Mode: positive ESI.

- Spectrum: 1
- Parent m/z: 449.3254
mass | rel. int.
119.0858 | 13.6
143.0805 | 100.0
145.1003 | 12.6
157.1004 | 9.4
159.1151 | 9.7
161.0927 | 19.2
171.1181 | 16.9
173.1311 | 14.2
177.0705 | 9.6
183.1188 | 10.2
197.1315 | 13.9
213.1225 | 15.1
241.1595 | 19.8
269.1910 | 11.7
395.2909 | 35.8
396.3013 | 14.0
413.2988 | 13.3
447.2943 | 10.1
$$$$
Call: Best ion formula, uncertain: C27H45O5+. Some main peaks are unassigned, so the spectrum may be mixed. Eluted at 4.9 min.

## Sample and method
Sample origin: Homo sapiens
Acquired on: maXis
Sample: material: plasma
Title: S aureus infection biomarkers
